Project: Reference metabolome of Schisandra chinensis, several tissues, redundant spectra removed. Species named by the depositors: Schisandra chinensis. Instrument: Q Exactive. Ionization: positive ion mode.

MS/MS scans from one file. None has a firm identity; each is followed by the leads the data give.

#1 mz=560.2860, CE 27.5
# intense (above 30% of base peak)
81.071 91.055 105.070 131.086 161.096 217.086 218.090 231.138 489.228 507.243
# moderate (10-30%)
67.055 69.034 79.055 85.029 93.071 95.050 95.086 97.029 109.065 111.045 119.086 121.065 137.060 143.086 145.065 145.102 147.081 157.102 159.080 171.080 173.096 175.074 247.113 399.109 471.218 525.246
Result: Small ions: 171.080 C12H11O+, 159.080 C11H11O+, 145.102 C11H13+, 143.086 C11H11+, 137.060 C8H9O2+, 131.086 C10H11+, 121.065 C8H9O+, 119.086 C9H11+, 109.065 C7H9O+, 105.070 C8H9+, 97.029 C5H5O2+, 95.086 C7H11+, 95.050 C6H7O+, 93.071 C7H9+, 91.055 C7H7+, 81.071 C6H9+, 79.055 C6H7+. Commonly read as 91.055 (benzyl or tropylium), though other structures fit. No formula scored well. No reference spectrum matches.

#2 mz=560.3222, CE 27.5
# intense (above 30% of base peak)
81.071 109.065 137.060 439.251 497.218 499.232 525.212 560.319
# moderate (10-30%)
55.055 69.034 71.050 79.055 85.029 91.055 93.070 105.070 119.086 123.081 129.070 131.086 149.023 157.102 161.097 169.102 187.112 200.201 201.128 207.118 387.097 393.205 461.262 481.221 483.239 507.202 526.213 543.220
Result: Small ions: 169.102 C13H13+, 157.102 C12H13+, 131.086 C10H11+, 129.070 C10H9+, 123.081 C8H11O+, 119.086 C9H11+, 109.065 C7H9O+, 105.070 C8H9+, 93.070 C7H9+, 85.029 C4H5O2+, 79.055 C6H7+. No formula scored well. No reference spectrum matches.

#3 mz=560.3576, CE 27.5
# intense (above 30% of base peak)
55.055 [C4H7+] 67.055 [C5H7+] 79.055 [C6H7+] 81.034 [C5H5O+] 81.071 [C6H9+] 83.050 [C5H7O+] 91.055 [C7H7+] 93.071 [C7H9+] 95.050 [C6H7O+] 95.086 [C7H11+] 105.070 [C8H9+] 107.086 [C8H11+] 109.065 [C7H9O+] 111.045 [C6H7O2+] 119.086 [C9H11+] 121.101 [C9H13+] 129.070 [C10H9+] 131.086 [C10H11+] 133.101 [C10H13+] 143.086 [C11H11+] 145.101 [C11H13+] 147.080 [C10H11O+] 147.116 [C11H15+] 155.086 [C12H11+] 157.101 [C12H13+] 159.117 [C12H15+] 169.101 [C13H13+] 171.117 [C13H15+] 183.117 [C14H15+] 197.132 [C15H17+] 209.132 [C16H17+] 465.304 475.249 489.266 493.257 507.273
Result: Ion C32H50NO7+, likely [M+NH4]+ of C32H46O7; structure open. Estimated probability 0.84.

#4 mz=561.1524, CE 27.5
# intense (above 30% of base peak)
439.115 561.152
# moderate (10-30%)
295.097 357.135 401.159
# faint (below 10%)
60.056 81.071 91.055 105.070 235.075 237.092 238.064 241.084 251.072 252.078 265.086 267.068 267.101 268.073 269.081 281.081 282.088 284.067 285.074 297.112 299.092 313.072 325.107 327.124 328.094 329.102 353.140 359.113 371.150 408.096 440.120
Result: Small ions: 105.070 C8H9+, 91.055 C7H7+. No formula scored well. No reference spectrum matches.

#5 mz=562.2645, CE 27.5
# intense (above 30% of base peak)
161.060 [C10H9O2+] 437.195 449.195 467.207 [C27H31O7+ (loss of C2H9NO3)] 485.216 527.228 [C29H35O9+ (loss of H2O + NH3)]
# moderate (10-30%)
69.034 [C4H5O+] 81.071 [C6H9+] 91.055 [C7H7+] 93.070 [C7H9+] 105.070 [C8H9+] 109.065 [C7H9O+] 119.086 [C9H11+] 121.065 [C8H9O+] 137.060 [C8H9O2+] 143.085 [C11H11+] 159.080 [C11H11O+] 161.096 [C11H13O+] 173.096 [C12H13O+] 253.122 [C17H17O2+] 391.190 409.201 [C25H29O5+] 419.183 421.202 [C26H29O5+] 438.198 455.209 463.210 465.227 [C28H33O6+ (loss of CH7NO4)] 468.211 479.206 [C28H31O7+ (loss of CH9NO3)] 491.207 [C29H31O7+ (loss of H9NO3)] 498.223 499.233 [C28H35O8+ (loss of CH5NO2)] 509.217 [C29H33O8+ (loss of 2 H2O + NH3)] 526.217 562.260 [C29H40NO10+ precursor]
Result: Ion C29H40NO10+, likely [M+NH4]+ of C29H36O10; structure open. Estimated probability 1.00.
Ranked candidates for C29H36O10 [M+NH4]+: CC1=CC(=CC(C)C(=O)C2(C)CCC34CC56OC(=O)CC5OC(C)(CO)C6CCC3C(=O)C(O)(C2)O4)OC1=O, p=0.04; CC1=CC(=CC(C)C(=O)C2(C)CCC34CC56OC(=O)CC5OC(C)(C)C6CCC3(O)C(=O)C(O)(C2)O4)OC1=O, p=0.03; Lancifodilactone I, CC1=CC(C2C(C)C(=O)C3(C)CCC45CC67OC(=O)CC6OC(C)(C)C7CC(O)C4C(=O)C(O)(O5)C23)OC1=O, p=0.03; something else, p=0.90

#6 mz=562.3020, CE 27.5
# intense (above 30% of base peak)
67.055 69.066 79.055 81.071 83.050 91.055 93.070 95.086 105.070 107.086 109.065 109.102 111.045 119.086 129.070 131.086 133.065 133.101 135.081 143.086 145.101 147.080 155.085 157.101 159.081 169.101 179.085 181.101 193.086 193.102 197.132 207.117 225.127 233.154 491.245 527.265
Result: Losses from the precursor: H2O + NH3 to 527.265. Small ions: 169.101 C13H13+, 157.101 C12H13+, 155.085 C12H11+, 147.080 C10H11O+, 145.101 C11H13+, 143.086 C11H11+, 135.081 C9H11O+, 133.101 C10H13+, 131.086 C10H11+, 129.070 C10H9+, 119.086 C9H11+, 111.045 C6H7O2+, 109.102 C8H13+, 109.065 C7H9O+, 107.086 C8H11+, 105.070 C8H9+, 95.086 C7H11+, 93.070 C7H9+, 83.050 C5H7O+, 79.055 C6H7+. No formula scored well. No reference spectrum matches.

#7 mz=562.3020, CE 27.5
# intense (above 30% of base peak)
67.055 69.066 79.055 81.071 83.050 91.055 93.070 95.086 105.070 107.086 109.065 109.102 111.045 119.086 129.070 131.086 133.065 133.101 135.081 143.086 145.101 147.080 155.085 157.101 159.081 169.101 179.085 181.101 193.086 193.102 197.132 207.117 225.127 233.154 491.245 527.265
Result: Losses from the precursor: H2O + NH3 to 527.265. Small ions: 169.101 C13H13+, 157.101 C12H13+, 155.085 C12H11+, 147.080 C10H11O+, 145.101 C11H13+, 143.086 C11H11+, 135.081 C9H11O+, 133.101 C10H13+, 131.086 C10H11+, 129.070 C10H9+, 119.086 C9H11+, 111.045 C6H7O2+, 109.102 C8H13+, 109.065 C7H9O+, 107.086 C8H11+, 105.070 C8H9+, 95.086 C7H11+, 93.070 C7H9+, 83.050 C5H7O+, 79.055 C6H7+. No formula scored well. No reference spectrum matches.

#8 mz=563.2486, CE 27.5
# intense (above 30% of base peak)
370.177 [C22H26O5+•] 401.196 [C23H29O6+]
# moderate (10-30%)
323.127 [C20H19O4+] 332.125 [C18H20O6+•] 355.154 [C21H23O5+] 369.170 [C22H25O5+]
# faint (below 10%)
85.029 [C4H5O2+] 286.083 295.133 [C19H19O3+] 299.091 [C17H15O5+] 301.107 313.107 [C18H17O5+] 314.114 317.102 [C17H17O6+] 327.122 [C19H19O5+] 328.130 331.117 [C18H19O6+] 337.143 [C21H21O4+] 338.151 339.159 [C21H23O4+] 345.133 [C19H21O6+] 359.149 [C20H23O6+] 386.172 402.199 563.249 [C29H39O11+ precursor]
Result: Ion C29H39O11+, likely [M+H]+ of C29H38O11; structure open. Estimated probability 0.80.

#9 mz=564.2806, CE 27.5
# intense (above 30% of base peak)
453.227 [C27H33O6+] 483.238 [C28H35O7+ (loss of CH7NO3)]
# moderate (10-30%)
81.071 [C6H9+] 83.050 [C5H7O+] 91.055 [C7H7+] 107.086 [C8H11+] 117.070 [C9H9+] 119.086 [C9H11+] 137.060 [C8H9O2+] 145.065 [C10H9O+] 147.081 [C10H11O+] 163.075 [C10H11O2+] 327.195 403.212 [C23H31O6+]
# faint (below 10%)
55.055 [C4H7+] 67.055 [C5H7+] 79.055 [C6H7+] 93.070 [C7H9+] 95.050 [C6H7O+] 95.086 [C7H11+] 97.029 [C5H5O2+] 105.070 [C8H9+] 109.065 [C7H9O+] 121.065 [C8H9O+] 133.101 [C10H13+] 135.081 [C9H11O+] 143.086 [C11H11+] 145.101 [C11H13+] 157.101 [C12H13+] 169.101 [C13H13+] 245.154 [C16H21O2+] 275.164 [C17H23O3+] 425.231 454.231 484.238 529.240
Result: Tentative composition C29H42NO10+. Estimated probability 0.60.

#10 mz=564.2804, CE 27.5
# intense (above 30% of base peak)
137.060 [C8H9O2+] 423.216 [C26H31O5+] 435.217 [C27H31O5+] 453.228 [C27H33O6+] 469.221 [C27H33O7+ (loss of C2H9NO3)]
# moderate (10-30%)
69.034 [C4H5O+] 79.055 [C6H7+] 81.071 [C6H9+] 91.055 [C7H7+] 95.086 [C7H11+] 97.029 [C5H5O2+] 105.070 [C8H9+] 107.086 [C8H11+] 109.065 [C7H9O+] 119.086 [C9H11+] 135.081 [C9H11O+] 139.075 [C8H11O2+] 155.086 [C12H11+] 163.075 [C10H11O2+] 169.101 [C13H13+] 173.096 [C12H13O+] 195.102 [C11H15O3+] 221.133 [C17H17+] 249.127 [C18H17O+] 303.122 309.186 [C21H25O2+] 405.206 [C26H29O4+] 417.208 [C27H29O4+] 449.231 465.227 [C28H33O6+ (loss of CH9NO4)] 483.238 [C28H35O7+ (loss of CH7NO3)] 493.223 [C29H33O7+ (loss of H9NO3)] 499.233 [C28H35O8+ (loss of CH7NO2)] 511.233 [C29H35O8+ (loss of 2 H2O + NH3)]
# faint (below 10%)
93.070 [C7H9+] 251.144 [C18H19O+]
Result: Tentative composition C29H42NO10+. Estimated probability 0.83.

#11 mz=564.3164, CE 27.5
# intense (above 30% of base peak)
83.050 [C5H7O+] 407.258 [C27H35O3+]
# moderate (10-30%)
55.055 [C4H7+] 425.269 [C27H37O4+]
# faint (below 10%)
95.086 [C7H11+] 119.086 [C9H11+] 143.086 [C11H11+] 157.102 [C12H13+] 185.132 [C14H17+] 325.216 [C22H29O2+] 351.195 369.205 379.263 [C26H35O2+] 408.261
Result: Tentative composition C30H46NO9+. Estimated probability 0.65.

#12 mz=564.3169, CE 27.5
# intense (above 30% of base peak)
367.227 [C24H31O3+] 407.259 [C27H35O3+]
# moderate (10-30%)
81.071 [C6H9+] 91.055 [C7H7+] 93.071 [C7H9+] 95.086 [C7H11+] 105.070 [C8H9+] 119.086 [C9H11+] 133.102 [C10H13+] 143.086 [C11H11+] 145.102 [C11H13+] 157.102 [C12H13+] 159.117 [C12H15+] 161.096 [C11H13O+] 169.102 [C13H13+] 183.117 [C14H15+] 185.133 [C14H17+] 209.132 [C16H17+] 213.128 [C15H17O+] 225.128 [C16H17O+] 227.143 [C16H19O+] 239.180 [C18H23+] 267.174 379.263 [C26H35O2+] 389.247 [C27H33O2+] 511.271 [C30H39O7+ (loss of 2 H2O + NH3)]
# faint (below 10%)
67.055 [C5H7+] 83.050 [C5H7O+] 107.086 [C8H11+] 123.081 [C8H11O+] 131.086 [C10H11+] 147.081 [C10H11O+] 159.081 [C11H11O+] 171.081 [C12H11O+] 175.112 [C12H15O+] 211.149 [C16H19+]
Result: Tentative composition C30H46NO9+. Estimated probability 0.63.

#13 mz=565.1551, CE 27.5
# intense (above 30% of base peak)
287.055 [C15H11O6+]
# moderate (10-30%)
71.050 [C4H7O+] 85.029 [C4H5O2+]
# faint (below 10%)
57.034 [C3H5O+] 121.029 [C7H5O2+] 129.055 [C6H9O3+] 288.059 299.055 [C16H11O6+] 329.065 [C17H13O7+] 383.077 [C20H15O8+] 419.098 [C20H19O10+]
Result: [M+H]+ of C26H28O14; a weak lead is CC1OC(OC2C(Oc3c(-c4ccc(O)cc4)oc4cc(O)cc(O)c4c3=O)OCC(O)C2O)C(O)C(O)C1O or something close to it. Estimated probability 0.53.
Ranked candidates for C26H28O14 [M+H]+: CC1OC(OC2C(Oc3c(-c4ccc(O)cc4)oc4cc(O)cc(O)c4c3=O)OCC(O)C2O)C(O)C(O)C1O, p=0.07; Artabotryside B, CC1OC(OC2C(Oc3c(-c4ccc(O)cc4)oc4cc(O)cc(O)c4c3=O)OC(CO)C2O)C(O)C(O)C1O, p=0.04; something else, p=0.89

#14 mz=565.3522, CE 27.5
# intense (above 30% of base peak)
105.070 [C8H9+] 119.086 [C9H11+] 147.117 [C11H15+] 161.133 [C12H17+] 203.179 [C15H23+] 204.187 [C15H24+•]
# moderate (10-30%)
67.055 [C5H7+] 81.071 [C6H9+] 91.055 [C7H7+] 93.070 [C7H9+] 95.086 [C7H11+] 107.086 [C8H11+] 109.101 [C8H13+] 121.101 [C9H13+] 133.101 [C10H13+] 167.070 [C9H11O3+] 189.164 [C14H21+]
# faint (below 10%)
55.055 [C4H7+] 69.071 [C5H9+] 79.055 [C6H7+] 123.117 [C9H15+] 131.085 [C10H11+] 135.117 [C10H15+] 145.101 [C11H13+] 148.124 149.132 [C11H17+] 157.102 [C12H13+] 159.117 [C12H15+] 175.148 [C13H19+] 193.086 [C11H13O3+] 205.122 [C13H17O2+] 205.192 221.116 235.133 [C14H19O3+] 237.148
Result: Tentative composition C35H49O6+. Estimated probability 0.65.

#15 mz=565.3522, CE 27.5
# intense (above 30% of base peak)
105.070 [C8H9+] 161.132 [C12H17+] 167.070 [C9H11O3+] 189.164 [C14H21+] 203.179 [C15H23+] 204.187 [C15H24+•]
# moderate (10-30%)
81.071 [C6H9+] 95.086 [C7H11+] 107.086 [C8H11+] 119.086 [C9H11+] 133.101 [C10H13+] 147.117 [C11H15+]
# faint (below 10%)
67.055 [C5H7+] 69.071 [C5H9+] 79.055 [C6H7+] 91.055 [C7H7+] 93.070 [C7H9+] 109.101 [C8H13+] 121.101 [C9H13+] 123.117 [C9H15+] 148.125 149.133 [C11H17+] 193.087 [C11H13O3+] 205.122 [C13H17O2+] 205.192 221.117 [C13H17O3+] 235.132 [C14H19O3+] 237.148 [C14H21O3+] 565.351 [C35H49O6+ precursor]
Result: Tentative composition C35H49O6+. Estimated probability 0.65.

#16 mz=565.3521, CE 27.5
# intense (above 30% of base peak)
105.070 [C8H9+] 119.086 [C9H11+] 161.133 [C12H17+] 203.179 [C15H23+] 204.187 [C15H24+•]
# moderate (10-30%)
81.071 [C6H9+] 95.086 [C7H11+] 107.086 [C8H11+] 109.102 [C8H13+] 133.101 [C10H13+] 147.117 [C11H15+] 167.070 [C9H11O3+] 189.164 [C14H21+]
# faint (below 10%)
67.055 [C5H7+] 69.071 [C5H9+] 74.097 79.055 [C6H7+] 91.055 [C7H7+] 93.070 [C7H9+] 121.102 [C9H13+] 123.117 [C9H15+] 145.101 [C11H13+] 149.132 [C11H17+] 205.193 221.117 [C13H17O3+] 235.133 [C14H19O3+] 237.148 [C14H21O3+] 565.352 [C35H49O6+ precursor]
Result: Tentative composition C35H49O6+. Estimated probability 0.65.
